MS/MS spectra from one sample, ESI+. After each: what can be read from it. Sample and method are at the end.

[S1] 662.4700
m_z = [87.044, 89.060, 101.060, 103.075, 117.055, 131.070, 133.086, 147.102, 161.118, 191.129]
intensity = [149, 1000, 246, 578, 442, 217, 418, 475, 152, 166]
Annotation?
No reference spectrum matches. Formula: undetermined. Fragments with one fitting formula: 147.102 C7H15O3+, 133.086 C6H13O3+, 131.070 C6H11O3+, 117.055 C5H9O3+, 103.075 C5H11O2+, 101.060 C5H9O2+, 89.060 C4H9O2+, 87.044 C4H7O2+. Often a marker: 133.086 (polyethylene glycol unit), 89.060 (polyethylene glycol unit); isomers are possible. RT 7.3 min.

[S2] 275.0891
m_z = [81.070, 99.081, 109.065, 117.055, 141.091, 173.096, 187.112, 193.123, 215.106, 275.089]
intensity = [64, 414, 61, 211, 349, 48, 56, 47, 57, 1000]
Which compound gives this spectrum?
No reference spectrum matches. Formula: undetermined. Fragments with one fitting formula: 141.091 C8H13O2+, 117.055 C5H9O3+, 109.065 C7H9O+, 99.081 C6H11O+, 81.070 C6H9+. RT 7.6 min.

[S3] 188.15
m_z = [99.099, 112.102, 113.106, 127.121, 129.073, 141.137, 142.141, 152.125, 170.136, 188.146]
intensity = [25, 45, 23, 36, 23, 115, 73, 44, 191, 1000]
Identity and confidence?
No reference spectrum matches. Formula: undetermined. RT 7.9 min.

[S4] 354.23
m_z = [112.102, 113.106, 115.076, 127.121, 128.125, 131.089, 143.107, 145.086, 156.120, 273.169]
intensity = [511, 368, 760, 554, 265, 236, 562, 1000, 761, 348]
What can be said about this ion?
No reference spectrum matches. Formula: undetermined. Fragments with one fitting formula: 145.086 C7H13O3+, 143.107 C8H15O2+, 115.076 C6H11O2+. RT 8.7 min.

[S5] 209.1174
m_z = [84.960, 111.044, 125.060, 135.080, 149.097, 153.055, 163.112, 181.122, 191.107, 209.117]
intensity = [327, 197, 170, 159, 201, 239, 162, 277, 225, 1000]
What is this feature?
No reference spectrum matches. Formula: undetermined. Fragments with one fitting formula: 163.112 C11H15O+, 153.055 C8H9O3+, 149.097 C10H13O+, 135.080 C9H11O+, 125.060 C7H9O2+, 111.044 C6H7O2+. RT 9.2 min.

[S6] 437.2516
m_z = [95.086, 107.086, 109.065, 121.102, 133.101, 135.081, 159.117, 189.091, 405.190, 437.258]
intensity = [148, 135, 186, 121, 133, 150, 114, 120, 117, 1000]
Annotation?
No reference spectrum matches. Formula: undetermined. Fragments with one fitting formula: 159.117 C12H15+, 135.081 C9H11O+, 133.101 C10H13+, 121.102 C9H13+, 109.065 C7H9O+, 107.086 C8H11+, 95.086 C7H11+. RT 9.3 min.

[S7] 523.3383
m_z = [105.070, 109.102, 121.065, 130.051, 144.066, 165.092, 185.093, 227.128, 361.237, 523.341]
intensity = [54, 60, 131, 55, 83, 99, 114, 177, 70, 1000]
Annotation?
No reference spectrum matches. Formula: undetermined. Fragments with one fitting formula: 165.092 C10H13O2+, 121.065 C8H9O+, 105.070 C8H9+. RT 9.6 min.

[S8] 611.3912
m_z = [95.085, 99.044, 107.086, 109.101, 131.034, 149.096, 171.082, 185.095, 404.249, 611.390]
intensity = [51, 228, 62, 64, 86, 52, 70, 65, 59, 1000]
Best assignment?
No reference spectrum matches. Formula: undetermined. Fragments with one fitting formula: 149.096 C10H13O+, 109.101 C8H13+, 107.086 C8H11+, 99.044 C5H7O2+, 95.085 C7H11+. RT 9.7 min.

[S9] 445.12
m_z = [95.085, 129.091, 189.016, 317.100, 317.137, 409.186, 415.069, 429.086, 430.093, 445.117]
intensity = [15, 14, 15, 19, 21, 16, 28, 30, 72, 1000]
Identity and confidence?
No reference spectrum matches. Formula: undetermined. Fragments with one fitting formula: 129.091 C7H13O2+, 95.085 C7H11+. RT 10.0 min.

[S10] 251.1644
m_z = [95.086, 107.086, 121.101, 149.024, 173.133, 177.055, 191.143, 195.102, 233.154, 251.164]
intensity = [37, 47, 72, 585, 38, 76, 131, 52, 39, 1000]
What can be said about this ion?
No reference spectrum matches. Formula: undetermined. Fragments with one fitting formula: 173.133 C13H17+, 121.101 C9H13+, 107.086 C8H11+, 95.086 C7H11+. RT 10.0 min.

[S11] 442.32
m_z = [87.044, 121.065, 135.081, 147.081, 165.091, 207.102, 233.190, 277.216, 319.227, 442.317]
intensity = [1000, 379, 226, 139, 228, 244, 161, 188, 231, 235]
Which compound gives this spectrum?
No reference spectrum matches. Formula: undetermined. Fragments with one fitting formula: 165.091 C10H13O2+, 135.081 C9H11O+, 121.065 C8H9O+, 87.044 C4H7O2+. RT 10.5 min.

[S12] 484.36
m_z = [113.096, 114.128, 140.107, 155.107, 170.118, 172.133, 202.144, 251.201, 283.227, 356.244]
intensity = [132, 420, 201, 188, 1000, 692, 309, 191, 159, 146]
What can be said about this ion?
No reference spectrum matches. Formula: undetermined. Fragments with one fitting formula: 172.133 C9H18NO2+, 170.118 C9H16NO2+, 155.107 C9H15O2+, 140.107 C8H14NO+, 114.128 C7H16N+, 113.096 C7H13O+. RT 10.5 min.

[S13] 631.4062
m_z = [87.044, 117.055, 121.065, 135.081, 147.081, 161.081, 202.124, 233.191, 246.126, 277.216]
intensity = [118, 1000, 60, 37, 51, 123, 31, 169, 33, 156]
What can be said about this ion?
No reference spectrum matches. Formula: undetermined. Fragments with one fitting formula: 161.081 C7H13O4+, 121.065 C8H9O+, 117.055 C5H9O3+, 87.044 C4H7O2+. RT 10.7 min.

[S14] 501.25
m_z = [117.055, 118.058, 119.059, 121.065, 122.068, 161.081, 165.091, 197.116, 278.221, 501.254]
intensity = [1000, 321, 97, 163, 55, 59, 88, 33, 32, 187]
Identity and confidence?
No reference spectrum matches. Formula: undetermined. Fragments with one fitting formula: 165.091 C10H13O2+, 161.081 C7H13O4+, 121.065 C8H9O+, 117.055 C5H9O3+. RT 10.7 min.

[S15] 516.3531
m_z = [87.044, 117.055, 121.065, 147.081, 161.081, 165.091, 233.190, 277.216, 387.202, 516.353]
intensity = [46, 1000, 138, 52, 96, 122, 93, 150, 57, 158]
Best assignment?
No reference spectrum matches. Formula: undetermined. Fragments with one fitting formula: 161.081 C7H13O4+, 121.065 C8H9O+, 117.055 C5H9O3+. RT 10.8 min.

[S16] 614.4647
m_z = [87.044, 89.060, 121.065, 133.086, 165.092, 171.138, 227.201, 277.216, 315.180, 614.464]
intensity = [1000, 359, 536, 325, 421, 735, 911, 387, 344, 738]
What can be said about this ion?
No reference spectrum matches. Formula: undetermined. Fragments with one fitting formula: 171.138 C10H19O2+, 133.086 C6H13O3+, 121.065 C8H9O+, 89.060 C4H9O2+, 87.044 C4H7O2+. Often a marker: 133.086 (polyethylene glycol unit), 89.060 (polyethylene glycol unit); isomers are possible. RT 11.5 min.

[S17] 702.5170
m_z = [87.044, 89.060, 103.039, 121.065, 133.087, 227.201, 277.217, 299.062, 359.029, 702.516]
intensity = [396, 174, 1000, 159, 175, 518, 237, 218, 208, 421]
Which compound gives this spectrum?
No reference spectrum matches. Formula: undetermined. Fragments with one fitting formula: 133.087 C6H13O3+, 121.065 C8H9O+, 103.039 C4H7O3+, 89.060 C4H9O2+, 87.044 C4H7O2+. Often a marker: 133.087 (polyethylene glycol unit), 89.060 (polyethylene glycol unit); isomers are possible. RT 11.5 min.

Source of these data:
Source given for the study: environmental samples
Acquired on: Q Exactive
Run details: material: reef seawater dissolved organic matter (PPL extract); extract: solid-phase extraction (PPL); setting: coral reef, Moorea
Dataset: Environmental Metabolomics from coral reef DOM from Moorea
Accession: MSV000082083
